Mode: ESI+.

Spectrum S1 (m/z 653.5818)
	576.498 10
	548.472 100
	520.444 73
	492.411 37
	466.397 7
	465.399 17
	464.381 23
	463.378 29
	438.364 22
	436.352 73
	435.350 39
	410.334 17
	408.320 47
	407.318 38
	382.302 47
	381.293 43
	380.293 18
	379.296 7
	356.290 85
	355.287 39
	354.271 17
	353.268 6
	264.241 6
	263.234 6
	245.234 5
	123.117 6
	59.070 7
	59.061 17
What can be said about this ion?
The ion is C39H77N2O5+. This ion alone may not settle the call. tR 8.0 min.

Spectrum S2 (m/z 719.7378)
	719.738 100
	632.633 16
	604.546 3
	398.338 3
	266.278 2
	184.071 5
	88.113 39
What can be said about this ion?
Low-mass fragments fit 88.113 C5H14N+. Formula candidates: C47H95N2O2+ (score 0.39, explains 46%). tR 8.6 min.

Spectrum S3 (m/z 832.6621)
	832.661 100 = C48H91NNaO8+ precursor
	815.673 3
	814.651 5 = C48H89NNaO7+ (H2O lost)
	797.626 4
	774.660 6
	774.628 2
	773.491 19
	649.509 4 = C39H69O7+ (C9H22NNaO lost)
	575.510 2
	575.487 6 = C33H67O7+
	561.405 1
	559.406 1
	559.384 5
	473.052 1
	413.258 1
	184.075 2 = C12H10NO+
	86.100 1
Best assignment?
Best ion formula, uncertain: C48H91NNaO8+. This ion alone may not settle the call. tR 7.9 min.

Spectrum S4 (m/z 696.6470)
	581.542 100
	580.545 8 = C40H70NO+ (C3H16O4 lost)
	579.541 9
	577.521 12
	311.294 51 = C20H39O2+
	88.114 52
What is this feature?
Tentatively 2-hydroxyethyl-methyl-bis(2-octadecanoyloxyethyl)azanium, CCCCCCCCCCCCCCCCCC(=O)OCC[N+](C)(CCO)CCOC(=O)CCCCCCCCCCCCCCCCC or a related isomer (C43H86NO5, [M]+). tR 7.9 min.
Structure candidates, most likely first: 41% 2-hydroxyethyl-methyl-bis(2-octadecanoyloxyethyl)azanium, CCCCCCCCCCCCCCCCCC(=O)OCC[N+](C)(CCO)CCOC(=O)CCCCCCCCCCCCCCCCC as [M]+ | 7% CCCCCCCCCCCCCCCCCC(=O)OCCN(CCCO)CCOC(=O)CCCCCCCCCCCCCCCCC as [M+H]+ | 52% not listed

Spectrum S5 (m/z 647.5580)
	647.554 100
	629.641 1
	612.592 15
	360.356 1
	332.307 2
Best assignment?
Best ion formula, uncertain: C39H76NaO5+. tR 8.8 min.

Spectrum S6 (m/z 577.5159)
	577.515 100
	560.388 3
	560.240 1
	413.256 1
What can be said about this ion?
The ion is C35H70NaO4+. This ion alone may not settle the call. tR 8.4 min.

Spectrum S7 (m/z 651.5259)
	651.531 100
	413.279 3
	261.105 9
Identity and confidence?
Best ion formula, uncertain: C41H72NaO4+. This ion alone may not settle the call. tR 8.1 min.

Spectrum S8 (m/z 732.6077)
	732.613 100 = C45H82NO6+ precursor
	715.620 2
	715.586 15 = C45H79O6+ (NH3 lost)
	633.639 9
	632.641 2
	599.510 7
	599.488 10 = C38H65NO4+•
	571.492 4 = C34H67O6+ (C11H15N lost)
	547.343 2
	545.458 13 = C35H61O4+ (C10H21NO2 lost)
	517.443 3
	517.416 5 = C32H55NO4+•
	515.407 3 = C33H55O4+
	489.407 3
	489.374 2
	437.367 5
	437.352 2
	435.348 26 = C27H47O4+
	433.334 3 = C27H45O4+
	266.282 2
	261.213 1
	184.080 3
	177.114 2
	89.061 1
What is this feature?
Best ion formula, uncertain: C45H82NO6+. This scan alone may not settle the call. tR 8.6 min.

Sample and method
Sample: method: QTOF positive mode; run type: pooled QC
Dataset: Metabolomics Workbench ST000777 - GNPS - Metabolic Adaptations to Chronic and Acute Exercise in Overweight Adults (ATX-Study) preliminary data
